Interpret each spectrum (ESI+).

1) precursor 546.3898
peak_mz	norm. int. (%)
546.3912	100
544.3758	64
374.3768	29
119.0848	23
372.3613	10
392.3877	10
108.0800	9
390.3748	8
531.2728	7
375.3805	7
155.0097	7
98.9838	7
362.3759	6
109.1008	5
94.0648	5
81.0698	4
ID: By mass alone: 119.0848 C9H11+, 109.1008 C8H13+, 108.0800 C7H10N+, 94.0648 C6H8N+, 81.0698 C6H9+. Eluted at 881 s.

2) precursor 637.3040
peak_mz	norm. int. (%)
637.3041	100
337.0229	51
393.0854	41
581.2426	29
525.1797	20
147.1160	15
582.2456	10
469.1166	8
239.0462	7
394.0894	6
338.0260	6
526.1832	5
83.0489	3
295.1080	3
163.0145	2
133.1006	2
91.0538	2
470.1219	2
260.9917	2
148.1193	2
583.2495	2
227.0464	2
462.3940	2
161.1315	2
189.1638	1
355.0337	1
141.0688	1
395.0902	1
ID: Ion formula probably C33H51O8P2+. Eluted at 898 s.
Fragment ions: 83.0489: C5H7O+; 133.1006: C10H13+; 147.1160: C11H15+; 163.0145: C5H8O4P+; 239.0462: C11H12O4P+; 295.1080: C15H20O4P+; 337.0229: C11H15O8P2+; 393.0854: C15H23O8P2+; 469.1166: C21H27O8P2+; 525.1797: C25H35O8P2+; 581.2426: C29H43O8P2+ (C4H8 lost); 637.3041: C33H51O8P2+ precursor
Candidates for C33H50O8P2 [M+H]+, with the chance of each: CC(C)(C)c1ccc(OP2(=O)OCC3(CO2)COP(=O)(Oc2ccc(C(C)(C)C)cc2C(C)(C)C)OC3)c(C(C)(C)C)c1: 0.47; other: 0.53

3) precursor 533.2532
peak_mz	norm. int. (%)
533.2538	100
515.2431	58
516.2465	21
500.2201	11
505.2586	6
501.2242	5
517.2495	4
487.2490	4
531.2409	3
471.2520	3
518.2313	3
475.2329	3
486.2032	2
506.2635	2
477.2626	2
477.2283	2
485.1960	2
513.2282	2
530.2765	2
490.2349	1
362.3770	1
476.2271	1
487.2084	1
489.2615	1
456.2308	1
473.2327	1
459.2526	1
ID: Ion formula probably C33H33N4O3+. Eluted at 908 s.
Fragment ions: 471.2520: C32H31N4+ (CH2O3 lost); 487.2490: C32H31N4O+ (CH2O2 lost); 500.2201: C32H28N4O2+•; 505.2586: C32H33N4O2+ (CO lost); 515.2431: C33H31N4O2+ (H2O lost); 533.2538: C33H33N4O3+ precursor

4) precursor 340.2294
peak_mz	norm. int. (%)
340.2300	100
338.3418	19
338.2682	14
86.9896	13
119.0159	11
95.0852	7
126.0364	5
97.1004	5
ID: By mass alone: 97.1004 C7H13+, 95.0852 C7H11+. Eluted at 918 s.

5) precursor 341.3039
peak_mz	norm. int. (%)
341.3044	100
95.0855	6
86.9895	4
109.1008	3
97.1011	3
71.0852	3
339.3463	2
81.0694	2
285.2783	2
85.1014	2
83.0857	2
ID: Probably MG 18:0, C21H42O4, as [M+H-H2O]+. Eluted at 921 s.
Fragment ions: 71.0852: C5H11+; 81.0694: C6H9+; 83.0857: C6H11+; 85.1014: C6H13+; 95.0855: C7H11+; 97.1011: C7H13+; 109.1008: C8H13+; 285.2783: C18H37O2+ (C3H4O lost); 341.3044: C21H41O3+ precursor

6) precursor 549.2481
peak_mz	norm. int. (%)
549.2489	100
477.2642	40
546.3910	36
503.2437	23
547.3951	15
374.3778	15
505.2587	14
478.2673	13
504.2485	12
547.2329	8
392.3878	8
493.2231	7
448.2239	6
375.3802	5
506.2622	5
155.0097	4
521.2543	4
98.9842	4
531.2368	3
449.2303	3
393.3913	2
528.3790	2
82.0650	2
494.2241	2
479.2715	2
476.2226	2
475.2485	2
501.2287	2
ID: Ion formula probably C33H33N4O4+. This scan alone may not settle the call. Eluted at 925 s.

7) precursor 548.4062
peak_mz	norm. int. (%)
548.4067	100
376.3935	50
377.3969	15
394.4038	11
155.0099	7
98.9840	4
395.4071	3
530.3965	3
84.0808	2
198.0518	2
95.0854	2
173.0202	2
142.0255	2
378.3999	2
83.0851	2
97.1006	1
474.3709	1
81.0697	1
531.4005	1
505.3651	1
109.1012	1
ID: Probably LPE O-24:2, C29H58NO6P, as [M+H]+. Eluted at 949 s.
Fragment ions: 84.0808: C5H10N+; 95.0854: C7H11+; 98.9840: H4O4P+; 155.0099: C3H8O5P+; 173.0202: C3H10O6P+; 198.0518: C5H13NO5P+; 376.3935: C26H50N+; 394.4038: C26H52NO+; 530.3965: C29H57NO5P+ (H2O lost); 548.4067: C29H59NO6P+ precursor

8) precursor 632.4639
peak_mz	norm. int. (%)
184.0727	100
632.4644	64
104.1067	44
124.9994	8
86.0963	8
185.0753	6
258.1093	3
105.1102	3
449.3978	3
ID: Probably LPC 26:2, C34H66NO7P, as [M+H]+. Eluted at 973 s.
Fragment ions: 86.0963: C5H12N+; 104.1067: C5H14NO+; 124.9994: C2H6O4P+; 184.0727: C5H15NO4P+; 632.4644: C34H67NO7P+ precursor

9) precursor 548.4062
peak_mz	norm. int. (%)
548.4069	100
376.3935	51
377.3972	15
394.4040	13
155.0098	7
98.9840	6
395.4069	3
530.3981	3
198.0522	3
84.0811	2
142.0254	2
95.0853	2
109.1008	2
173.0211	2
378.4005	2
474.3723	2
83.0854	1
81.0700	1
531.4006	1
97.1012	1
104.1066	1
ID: Probably LPE O-24:2, C29H58NO6P, as [M+H]+. Eluted at 979 s.
Fragment ions: 84.0811: C5H10N+; 98.9840: H4O4P+; 142.0254: C2H9NO4P+; 155.0098: C3H8O5P+; 198.0522: C5H13NO5P+; 376.3935: C26H50N+; 394.4040: C26H52NO+; 530.3981: C29H57NO5P+ (H2O lost); 548.4069: C29H59NO6P+ precursor

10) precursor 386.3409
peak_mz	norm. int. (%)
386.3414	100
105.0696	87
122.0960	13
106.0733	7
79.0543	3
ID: Tentatively the lipid FA 18:1 amide of phenethylamine (C26H43NO, [M+H]+). Eluted at 980 s.
Fragment ions: 105.0696: C8H9+; 122.0960: C8H12N+; 386.3414: C26H44NO+ precursor

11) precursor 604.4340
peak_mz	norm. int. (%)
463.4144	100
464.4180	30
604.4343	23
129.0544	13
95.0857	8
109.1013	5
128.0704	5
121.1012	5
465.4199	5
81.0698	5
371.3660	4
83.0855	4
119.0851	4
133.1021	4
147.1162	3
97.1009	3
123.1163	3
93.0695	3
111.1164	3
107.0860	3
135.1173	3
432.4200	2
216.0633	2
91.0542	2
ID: Ion formula probably C32H63NO7P+. Likely class: Glycerophospholipids. Eluted at 997 s.
Fragment ions: 81.0698: C6H9+; 95.0857: C7H11+; 109.1013: C8H13+; 121.1012: C9H13+; 128.0704: C6H10NO2+; 129.0544: C6H9O3+; 371.3660: C27H47+; 463.4144: C30H55O3+; 604.4343: C32H63NO7P+ precursor

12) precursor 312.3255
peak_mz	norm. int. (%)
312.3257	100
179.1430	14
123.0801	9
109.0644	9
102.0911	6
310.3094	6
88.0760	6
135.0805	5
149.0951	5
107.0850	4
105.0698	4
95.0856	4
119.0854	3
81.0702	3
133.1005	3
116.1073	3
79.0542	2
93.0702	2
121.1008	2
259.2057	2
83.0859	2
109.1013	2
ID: Ion formula C20H42NO+; adduct and structure open. This scan alone may not settle the call. Eluted at 1003 s.

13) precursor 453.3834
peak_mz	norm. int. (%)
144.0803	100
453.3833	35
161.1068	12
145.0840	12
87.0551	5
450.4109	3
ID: Probably FA 20:1 amide of tryptamine, C30H48N2O, as [M+H]+. Eluted at 1016 s.
Fragment ions: 87.0551: C3H7N2O+; 144.0803: C10H10N+; 161.1068: C10H13N2+; 453.3833: C30H49N2O+ precursor

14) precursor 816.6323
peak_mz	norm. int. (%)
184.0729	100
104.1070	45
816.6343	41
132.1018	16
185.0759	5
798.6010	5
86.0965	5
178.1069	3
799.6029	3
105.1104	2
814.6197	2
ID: By mass alone: 132.1018 C6H14NO2+, 104.1070 C5H14NO+. Eluted at 1070 s.

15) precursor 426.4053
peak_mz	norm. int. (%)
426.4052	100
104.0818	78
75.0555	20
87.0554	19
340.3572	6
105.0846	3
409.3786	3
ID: Ranked ion formulas (unconfirmed): C25H52N3O2+, score 0.85. If right, neutral C25H51N3O2, [M+H]+. Under C25H52N3O2+: fragments: 340.3572 C22H46NO+, 104.0818 C3H10N3O+, 87.0554 C3H7N2O+, 75.0555 C2H7N2O+. Eluted at 1073 s.

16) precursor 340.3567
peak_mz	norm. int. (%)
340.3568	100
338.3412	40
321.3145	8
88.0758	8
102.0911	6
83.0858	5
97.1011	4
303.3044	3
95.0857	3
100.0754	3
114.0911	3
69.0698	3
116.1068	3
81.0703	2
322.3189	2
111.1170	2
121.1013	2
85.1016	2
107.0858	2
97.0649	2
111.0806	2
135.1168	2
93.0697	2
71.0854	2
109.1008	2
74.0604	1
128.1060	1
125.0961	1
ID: Ion C22H46NO+, likely [M+H]+ of C22H45NO; structure open. Eluted at 1077 s.

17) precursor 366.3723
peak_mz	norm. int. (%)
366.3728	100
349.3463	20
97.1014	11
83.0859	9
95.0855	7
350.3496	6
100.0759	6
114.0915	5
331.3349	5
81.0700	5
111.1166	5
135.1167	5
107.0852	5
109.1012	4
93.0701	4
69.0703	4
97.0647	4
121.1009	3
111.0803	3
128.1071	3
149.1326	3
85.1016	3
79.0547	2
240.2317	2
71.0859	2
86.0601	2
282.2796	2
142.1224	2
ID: Ion C24H48NO+, likely [M+H]+ of C24H47NO; structure open. Likely class: Fatty Acyls. Eluted at 1078 s.
Fragment ions: 69.0703: C5H9+; 71.0859: C5H11+; 79.0547: C6H7+; 81.0700: C6H9+; 83.0859: C6H11+; 85.1016: C6H13+; 86.0601: C4H8NO+; 93.0701: C7H9+; 95.0855: C7H11+; 97.0647: C6H9O+; 97.1014: C7H13+; 100.0759: C5H10NO+; 107.0852: C8H11+; 109.1012: C8H13+; 111.0803: C7H11O+; 111.1166: C8H15+; 114.0915: C6H12NO+; 121.1009: C9H13+; 128.1071: C7H14NO+; 135.1167: C10H15+; 142.1224: C8H16NO+; 149.1326: C11H17+; 240.2317: C15H30NO+; 282.2796: C18H36NO+ (C6H12 lost); 331.3349: C24H43+ (H2O + NH3 lost); 349.3463: C24H45O+ (NH3 lost); 366.3728: C24H48NO+ precursor

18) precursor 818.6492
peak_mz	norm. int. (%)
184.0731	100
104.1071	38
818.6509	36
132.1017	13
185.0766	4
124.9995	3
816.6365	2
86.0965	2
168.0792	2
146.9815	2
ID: By mass alone: 132.1017 C6H14NO2+, 104.1071 C5H14NO+. Eluted at 1089 s.

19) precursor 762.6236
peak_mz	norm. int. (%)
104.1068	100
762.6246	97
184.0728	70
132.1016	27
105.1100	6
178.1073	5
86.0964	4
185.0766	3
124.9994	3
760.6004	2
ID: Tentatively the lipid PC O-35:1 (C43H86NO7P, [M+H]+). What was isolated is the M+2 isotope of that ion. Eluted at 1096 s.

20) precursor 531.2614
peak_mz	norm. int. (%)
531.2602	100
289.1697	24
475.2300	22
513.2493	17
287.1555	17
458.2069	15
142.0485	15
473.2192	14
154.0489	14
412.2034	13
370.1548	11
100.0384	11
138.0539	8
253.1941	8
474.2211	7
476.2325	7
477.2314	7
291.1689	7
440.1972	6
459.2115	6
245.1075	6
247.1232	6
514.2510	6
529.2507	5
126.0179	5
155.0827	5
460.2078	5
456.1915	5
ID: Neutral losses: H2O to 513.2493, 3 H2O to 477.2314, C3H9NO2 to 440.1972. By mass alone: 126.0179 C5H4NO3+, 100.0384 C4H6NO2+. Eluted at 1475 s.

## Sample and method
Source: Callyspongia (sponge)
Preparation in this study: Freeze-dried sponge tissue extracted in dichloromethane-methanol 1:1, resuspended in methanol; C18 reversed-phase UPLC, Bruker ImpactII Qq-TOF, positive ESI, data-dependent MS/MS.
Extract: dichloromethane-methanol (1:1)
Method: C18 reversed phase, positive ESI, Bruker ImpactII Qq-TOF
Setting: Solomon Islands
Material: frozen sponge tissue
Dataset: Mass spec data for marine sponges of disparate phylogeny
Tags: Marine sponge, Natural products
MassIVE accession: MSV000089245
